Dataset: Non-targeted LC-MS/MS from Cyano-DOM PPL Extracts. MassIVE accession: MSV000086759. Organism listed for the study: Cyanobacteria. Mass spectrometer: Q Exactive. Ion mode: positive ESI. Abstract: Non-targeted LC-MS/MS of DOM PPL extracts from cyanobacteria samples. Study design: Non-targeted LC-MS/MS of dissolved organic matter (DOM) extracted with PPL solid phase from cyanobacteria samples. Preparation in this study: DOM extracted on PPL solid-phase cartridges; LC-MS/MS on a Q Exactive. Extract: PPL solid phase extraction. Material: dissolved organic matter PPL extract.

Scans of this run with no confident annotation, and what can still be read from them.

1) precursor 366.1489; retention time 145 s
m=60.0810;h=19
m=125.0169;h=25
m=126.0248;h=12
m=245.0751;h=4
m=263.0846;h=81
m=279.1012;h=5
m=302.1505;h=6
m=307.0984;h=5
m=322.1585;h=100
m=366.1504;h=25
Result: Neutral losses: CO2 to 322.1585. Ranked ion formulas (unconfirmed): C17H24N3O4S+ (90% of fragment height). The first would be C17H23N3O4S as [M+H]+. Under C17H24N3O4S+: main product ions: 322.1585 C16H24N3O2S+, 302.1505 C16H20N3O3+, 263.0846 C13H15N2O2S+, 125.0169 C5H5N2S+, 60.0810 C3H10N+.

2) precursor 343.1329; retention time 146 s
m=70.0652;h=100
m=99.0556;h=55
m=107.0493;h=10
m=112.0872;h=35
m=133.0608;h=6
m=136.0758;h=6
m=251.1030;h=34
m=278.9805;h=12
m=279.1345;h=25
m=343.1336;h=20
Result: Ion formula probably C15H23N2O5S+. (p = 0.52).
Peaks: m/z 343.1336 C15H23N2O5S+ (precursor); m/z 279.1345 C14H19N2O4+ loss of CH4OS; m/z 251.1030 C12H15N2O4+ loss of C3H8OS; m/z 136.0758 C8H10NO+; m/z 133.0608 C4H9N2O3+; m/z 107.0493 C7H7O+; m/z 99.0556 C4H7N2O+; m/z 70.0652 C4H8N+

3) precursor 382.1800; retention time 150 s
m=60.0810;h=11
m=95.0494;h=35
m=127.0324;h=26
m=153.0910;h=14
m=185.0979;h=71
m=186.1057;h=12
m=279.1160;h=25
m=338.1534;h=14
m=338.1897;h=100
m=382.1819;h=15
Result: Neutral losses: CO2 to 338.1897. Fragments with one fitting formula: 95.0494 C6H7O+, 60.0810 C3H10N+. Ranked ion formulas (unconfirmed): C18H28N3O4S+ (91% of fragment height).

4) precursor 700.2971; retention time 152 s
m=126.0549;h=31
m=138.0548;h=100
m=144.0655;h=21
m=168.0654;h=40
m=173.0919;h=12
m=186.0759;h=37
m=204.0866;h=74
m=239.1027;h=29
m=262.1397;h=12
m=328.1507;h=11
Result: Fragments with one fitting formula: 173.0919 C7H13N2O3+, 144.0655 C6H10NO3+, 126.0549 C6H8NO2+.

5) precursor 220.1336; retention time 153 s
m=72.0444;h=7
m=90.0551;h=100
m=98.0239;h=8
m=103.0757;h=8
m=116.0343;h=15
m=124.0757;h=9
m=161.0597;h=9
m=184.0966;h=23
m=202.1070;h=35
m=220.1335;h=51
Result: Composition C13H18NO2+; not identified further. A better scan would help confirm this. (p = 0.98).
Peaks: m/z 220.1335 C13H18NO2+ (precursor); m/z 161.0597 C10H9O2+ loss of C3H9N; m/z 124.0757 C7H10NO+ loss of C6H8O; m/z 103.0757 C5H11O2+; m/z 98.0239 C4H4NO2+; m/z 90.0551 C3H8NO2+; m/z 72.0444 C3H6NO+

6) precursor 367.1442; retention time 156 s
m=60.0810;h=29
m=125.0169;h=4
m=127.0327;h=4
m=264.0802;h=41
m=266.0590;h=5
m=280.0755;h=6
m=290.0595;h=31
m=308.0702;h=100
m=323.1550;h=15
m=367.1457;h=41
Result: Ion formula probably C16H23N4O4S+. (p = 0.81).
Peaks: m/z 367.1457 C16H23N4O4S+ (precursor); m/z 323.1550 C15H23N4O2S+ loss of CO2; m/z 308.0702 C13H14N3O4S+ loss of C3H9N; m/z 290.0595 C13H12N3O3S+ loss of C3H11NO; m/z 280.0755 C12H14N3O3S+ loss of C4H9NO; m/z 266.0590 C11H12N3O3S+; m/z 264.0802 C12H14N3O2S+; m/z 60.0810 C3H10N+

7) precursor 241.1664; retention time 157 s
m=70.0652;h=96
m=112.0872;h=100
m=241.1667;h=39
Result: C11H21N4O2+; most likely C11H20N4O2 as [M+H]+. No structure assigned. A better scan would help confirm this. (p = 0.71).
Peaks: m/z 241.1667 C11H21N4O2+ (precursor); m/z 112.0872 C5H10N3+; m/z 70.0652 C4H8N+

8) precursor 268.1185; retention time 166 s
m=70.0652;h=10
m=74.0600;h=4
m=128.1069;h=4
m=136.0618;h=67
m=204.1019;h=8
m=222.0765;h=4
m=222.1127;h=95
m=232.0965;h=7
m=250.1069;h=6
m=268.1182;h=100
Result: C13H18NO5+; most likely C13H17NO5 as [M+H]+. No structure assigned. (p = 0.72).
Peaks: m/z 268.1182 C13H18NO5+ (precursor); m/z 250.1069 C13H16NO4+ loss of H2O; m/z 232.0965 C13H14NO3+ loss of 2 H2O; m/z 222.1127 C12H16NO3+ loss of CH2O2; m/z 222.0765 C11H12NO4+ loss of C2H6O; m/z 204.1019 C12H14NO2+ loss of CH2O2 + H2O; m/z 128.1069 C7H14NO+; m/z 74.0600 C3H8NO+; m/z 70.0652 C4H8N+
